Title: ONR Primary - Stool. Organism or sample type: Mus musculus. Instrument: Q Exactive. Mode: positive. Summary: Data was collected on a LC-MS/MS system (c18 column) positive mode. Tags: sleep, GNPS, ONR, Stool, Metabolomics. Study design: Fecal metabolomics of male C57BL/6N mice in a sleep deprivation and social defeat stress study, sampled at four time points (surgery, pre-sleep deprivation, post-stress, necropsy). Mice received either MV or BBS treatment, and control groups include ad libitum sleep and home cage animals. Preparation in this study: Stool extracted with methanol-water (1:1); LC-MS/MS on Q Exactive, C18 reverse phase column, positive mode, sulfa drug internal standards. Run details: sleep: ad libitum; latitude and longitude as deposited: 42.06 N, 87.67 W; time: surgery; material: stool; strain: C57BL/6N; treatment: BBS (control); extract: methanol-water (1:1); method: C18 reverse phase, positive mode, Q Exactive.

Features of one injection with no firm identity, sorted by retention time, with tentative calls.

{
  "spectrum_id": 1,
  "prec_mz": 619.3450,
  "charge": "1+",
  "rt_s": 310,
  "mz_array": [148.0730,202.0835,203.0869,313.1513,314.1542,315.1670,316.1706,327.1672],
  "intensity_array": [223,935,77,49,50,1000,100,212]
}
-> [M+Na]+ of C33H48N4O6, probably Stercobilinogen, CCC1C(=O)NC(Cc2[nH]c(Cc3[nH]c(CC4NC(=O)C(C)C4CC)c(C)c3CCC(=O)O)c(CCC(=O)O)c2C)C1C.
Assigned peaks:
148.0730: C7H11NNaO+
202.0835: C10H13NNaO2+
314.1542: C22H20NO+
Candidates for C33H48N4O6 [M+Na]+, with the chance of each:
Stercobilinogen, CCC1C(=O)NC(Cc2[nH]c(Cc3[nH]c(CC4NC(=O)C(C)C4CC)c(C)c3CCC(=O)O)c(CCC(=O)O)c2C)C1C: 0.77
not listed: 0.23

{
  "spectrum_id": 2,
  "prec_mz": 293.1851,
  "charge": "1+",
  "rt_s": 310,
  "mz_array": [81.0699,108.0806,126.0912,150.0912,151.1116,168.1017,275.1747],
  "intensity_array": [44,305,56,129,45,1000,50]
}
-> The ion is C16H25N2O3+. A better scan would help confirm this.
Assigned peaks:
81.0699: C6H9+
108.0806: C7H10N+
126.0912: C7H12NO+
150.0912: C9H12NO+
151.1116: C10H15O+
168.1017: C9H14NO2+
275.1747: C16H23N2O2+

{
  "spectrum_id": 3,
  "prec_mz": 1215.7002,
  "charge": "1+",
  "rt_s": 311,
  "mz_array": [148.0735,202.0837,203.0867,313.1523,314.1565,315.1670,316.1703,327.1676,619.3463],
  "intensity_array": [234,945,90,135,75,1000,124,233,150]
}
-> Ion formula probably C66H96N8NaO12+.
Assigned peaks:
148.0735: C7H11NNaO+
Candidates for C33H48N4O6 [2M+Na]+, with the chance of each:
Stercobilinogen, CCC1C(=O)NC(Cc2[nH]c(Cc3[nH]c(CC4NC(=O)C(C)C4CC)c(C)c3CCC(=O)O)c(CCC(=O)O)c2C)C1C: 0.30
not listed: 0.70

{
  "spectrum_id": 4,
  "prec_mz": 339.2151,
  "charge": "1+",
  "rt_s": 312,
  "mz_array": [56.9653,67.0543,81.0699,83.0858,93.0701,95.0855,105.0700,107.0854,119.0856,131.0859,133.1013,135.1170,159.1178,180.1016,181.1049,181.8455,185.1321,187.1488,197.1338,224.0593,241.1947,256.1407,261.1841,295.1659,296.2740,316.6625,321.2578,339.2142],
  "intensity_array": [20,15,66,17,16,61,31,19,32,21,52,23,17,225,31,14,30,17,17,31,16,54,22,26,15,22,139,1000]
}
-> Low-mass fragments fit 135.1170 C10H15+, 133.1013 C10H13+, 131.0859 C10H11+, 119.0856 C9H11+, 107.0854 C8H11+, 105.0700 C8H9+, 95.0855 C7H11+, 93.0701 C7H9+, 83.0858 C6H11+, 81.0699 C6H9+, 67.0543 C5H7+.

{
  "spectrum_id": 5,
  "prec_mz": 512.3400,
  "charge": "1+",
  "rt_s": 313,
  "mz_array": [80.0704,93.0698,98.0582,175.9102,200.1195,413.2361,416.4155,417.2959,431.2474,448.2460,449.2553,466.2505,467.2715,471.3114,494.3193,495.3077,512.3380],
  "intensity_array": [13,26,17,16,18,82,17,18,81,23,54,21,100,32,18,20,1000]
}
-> Low-mass fragments fit 93.0698 C7H9+. Candidate ion formulas, none certain: C28H50NO5S+ 0.10.

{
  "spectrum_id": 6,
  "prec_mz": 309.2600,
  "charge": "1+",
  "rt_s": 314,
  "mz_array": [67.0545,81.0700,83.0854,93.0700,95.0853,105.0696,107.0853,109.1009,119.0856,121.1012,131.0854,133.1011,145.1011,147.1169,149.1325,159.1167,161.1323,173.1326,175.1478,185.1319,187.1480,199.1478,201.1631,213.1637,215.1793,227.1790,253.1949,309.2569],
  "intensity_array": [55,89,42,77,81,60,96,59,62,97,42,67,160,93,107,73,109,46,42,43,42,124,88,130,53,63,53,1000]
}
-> Ion formula probably C23H33+.
Assigned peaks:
67.0545: C5H7+
81.0700: C6H9+
83.0854: C6H11+
93.0700: C7H9+
95.0853: C7H11+
105.0696: C8H9+
107.0853: C8H11+
109.1009: C8H13+
119.0856: C9H11+
121.1012: C9H13+
131.0854: C10H11+
133.1011: C10H13+
145.1011: C11H13+
147.1169: C11H15+
149.1325: C11H17+
159.1167: C12H15+
161.1323: C12H17+
173.1326: C13H17+
175.1478: C13H19+
185.1319: C14H17+
187.1480: C14H19+
199.1478: C15H19+
201.1631: C15H21+
213.1637: C16H21+
215.1793: C16H23+
227.1790: C17H23+
253.1949: C19H25+
309.2569: C23H33+ (precursor)

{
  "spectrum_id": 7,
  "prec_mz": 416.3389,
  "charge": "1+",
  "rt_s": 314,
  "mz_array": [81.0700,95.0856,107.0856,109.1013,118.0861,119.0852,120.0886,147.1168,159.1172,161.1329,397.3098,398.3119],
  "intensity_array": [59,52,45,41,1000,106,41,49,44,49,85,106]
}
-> Low-mass fragments fit 119.0852 C9H11+, 118.0861 C5H12NO2+, 95.0856 C7H11+, 81.0700 C6H9+.

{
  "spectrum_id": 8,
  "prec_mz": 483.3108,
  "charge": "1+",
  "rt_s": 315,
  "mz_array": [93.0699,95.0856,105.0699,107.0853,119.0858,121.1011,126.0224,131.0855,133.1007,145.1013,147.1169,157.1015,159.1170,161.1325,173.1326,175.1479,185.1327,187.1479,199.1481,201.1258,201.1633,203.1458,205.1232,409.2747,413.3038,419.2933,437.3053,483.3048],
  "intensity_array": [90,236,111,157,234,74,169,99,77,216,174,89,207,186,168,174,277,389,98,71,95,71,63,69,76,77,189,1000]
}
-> Losses from the precursor: CH2O2 to 437.3053. Candidate ion formulas, none certain: C30H43O5+ 0.82. If C30H43O5+: fragments: 437.3053 C29H41O3+, 419.2933 C29H39O2+, 413.3038 C27H41O3+, 409.2747 C27H37O3+, 201.1633 C15H21+, 199.1481 C15H19+, 187.1479 C14H19+, 185.1327 C14H17+, 175.1479 C13H19+, 173.1326 C13H17+, 161.1325 C12H17+, 159.1170 C12H15+, 157.1015 C12H13+, 147.1169 C11H15+, 145.1013 C11H13+, 133.1007 C10H13+, 131.0855 C10H11+, 121.1011 C9H13+, 119.0858 C9H11+, 107.0853 C8H11+, 105.0699 C8H9+, 95.0856 C7H11+, 93.0699 C7H9+.

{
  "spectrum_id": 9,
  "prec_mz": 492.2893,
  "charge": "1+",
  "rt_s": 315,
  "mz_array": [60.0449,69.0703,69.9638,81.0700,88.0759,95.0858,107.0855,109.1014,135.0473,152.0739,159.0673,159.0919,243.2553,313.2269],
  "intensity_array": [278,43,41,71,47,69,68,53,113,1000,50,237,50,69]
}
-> Ion formula probably C26H42N3O4S+.
Assigned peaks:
60.0449: C2H6NO+
69.0703: C5H9+
81.0700: C6H9+
88.0759: C4H10NO+
95.0858: C7H11+
107.0855: C8H11+
109.1014: C8H13+
135.0473: C5H11O2S+
152.0739: C5H14NO2S+
159.0919: C10H11N2+
313.2269: C20H29N2O+
Candidates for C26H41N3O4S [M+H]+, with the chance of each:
CCCCCCCCCC(=O)NC(Cc1c[nH]c2ccccc12)C(=O)NC(CO)CCS(C)=O (in silico): 0.17
not listed: 0.83

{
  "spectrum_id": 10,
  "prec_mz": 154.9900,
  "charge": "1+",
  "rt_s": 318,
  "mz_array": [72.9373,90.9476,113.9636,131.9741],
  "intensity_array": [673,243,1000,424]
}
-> Reads as inorganic or metal-containing ion.

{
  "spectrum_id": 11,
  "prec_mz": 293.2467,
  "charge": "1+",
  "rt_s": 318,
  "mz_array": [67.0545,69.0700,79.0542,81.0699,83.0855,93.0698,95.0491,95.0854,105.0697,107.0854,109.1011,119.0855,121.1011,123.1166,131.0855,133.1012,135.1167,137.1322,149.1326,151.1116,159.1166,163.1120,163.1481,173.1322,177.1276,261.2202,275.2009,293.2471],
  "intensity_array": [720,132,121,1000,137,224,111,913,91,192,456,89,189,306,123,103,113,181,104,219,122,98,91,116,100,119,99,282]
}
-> Tentatively the lipid FA 18:3 methyl ester (C19H32O2, [M+H]+).
Assigned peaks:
67.0545: C5H7+
69.0700: C5H9+
79.0542: C6H7+
81.0699: C6H9+
83.0855: C6H11+
93.0698: C7H9+
95.0491: C6H7O+
95.0854: C7H11+
105.0697: C8H9+
107.0854: C8H11+
109.1011: C8H13+
119.0855: C9H11+
121.1011: C9H13+
123.1166: C9H15+
131.0855: C10H11+
133.1012: C10H13+
135.1167: C10H15+
137.1322: C10H17+
149.1326: C11H17+
151.1116: C10H15O+
159.1166: C12H15+
163.1120: C11H15O+
163.1481: C12H19+
177.1276: C12H17O+
261.2202: C18H29O+
293.2471: C19H33O2+ (precursor)

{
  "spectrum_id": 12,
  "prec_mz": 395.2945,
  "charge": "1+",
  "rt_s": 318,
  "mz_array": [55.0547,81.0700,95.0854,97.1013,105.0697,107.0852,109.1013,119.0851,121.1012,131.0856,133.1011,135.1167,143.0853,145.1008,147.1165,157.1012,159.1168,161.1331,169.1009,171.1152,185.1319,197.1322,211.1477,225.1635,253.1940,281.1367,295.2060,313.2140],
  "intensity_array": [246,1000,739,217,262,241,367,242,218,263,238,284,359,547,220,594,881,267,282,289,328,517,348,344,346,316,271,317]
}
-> Candidate ion formulas, none certain: C27H39O2+ 0.77. If C27H39O2+: peaks explained: 295.2060 C21H27O+, 253.1940 C19H25+, 225.1635 C17H21+, 211.1477 C16H19+, 197.1322 C15H17+, 185.1319 C14H17+, 169.1009 C13H13+, 161.1331 C12H17+, 159.1168 C12H15+, 157.1012 C12H13+, 147.1165 C11H15+, 145.1008 C11H13+, 143.0853 C11H11+, 135.1167 C10H15+, 133.1011 C10H13+, 131.0856 C10H11+, 121.1012 C9H13+, 119.0851 C9H11+, 109.1013 C8H13+, 107.0852 C8H11+, 105.0697 C8H9+, 97.1013 C7H13+, 95.0854 C7H11+, 81.0700 C6H9+, 55.0547 C4H7+.

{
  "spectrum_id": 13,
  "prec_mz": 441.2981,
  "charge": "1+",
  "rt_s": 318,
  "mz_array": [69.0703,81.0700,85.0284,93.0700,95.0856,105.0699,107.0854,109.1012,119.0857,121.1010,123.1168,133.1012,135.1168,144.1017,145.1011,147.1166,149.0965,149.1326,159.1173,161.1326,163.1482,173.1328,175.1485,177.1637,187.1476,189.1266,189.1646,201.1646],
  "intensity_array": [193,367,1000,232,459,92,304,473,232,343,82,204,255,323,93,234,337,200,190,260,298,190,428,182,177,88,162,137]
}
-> Likely formula C28H40O4 ([M+H]+, ion C28H41O4+). A better scan would help confirm this.
Assigned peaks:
69.0703: C5H9+
81.0700: C6H9+
85.0284: C4H5O2+
93.0700: C7H9+
95.0856: C7H11+
105.0699: C8H9+
107.0854: C8H11+
109.1012: C8H13+
119.0857: C9H11+
121.1010: C9H13+
123.1168: C9H15+
133.1012: C10H13+
135.1168: C10H15+
145.1011: C11H13+
147.1166: C11H15+
149.0965: C10H13O+
149.1326: C11H17+
159.1173: C12H15+
161.1326: C12H17+
163.1482: C12H19+
173.1328: C13H17+
175.1485: C13H19+
177.1637: C13H21+
187.1476: C14H19+
189.1266: C13H17O+
189.1646: C14H21+

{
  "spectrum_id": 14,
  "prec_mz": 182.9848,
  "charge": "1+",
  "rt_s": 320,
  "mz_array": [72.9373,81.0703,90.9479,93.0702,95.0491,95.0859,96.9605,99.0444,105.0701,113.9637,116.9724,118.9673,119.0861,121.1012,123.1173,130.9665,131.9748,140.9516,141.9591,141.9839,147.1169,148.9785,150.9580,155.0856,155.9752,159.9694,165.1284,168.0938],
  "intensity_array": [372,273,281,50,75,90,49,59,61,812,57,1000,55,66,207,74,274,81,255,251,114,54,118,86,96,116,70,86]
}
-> Reads as inorganic or metal-containing ion.

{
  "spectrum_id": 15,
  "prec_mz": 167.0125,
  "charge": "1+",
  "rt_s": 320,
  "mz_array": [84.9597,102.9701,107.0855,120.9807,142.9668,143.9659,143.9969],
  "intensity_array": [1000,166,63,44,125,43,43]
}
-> Reads as inorganic or metal-containing ion.
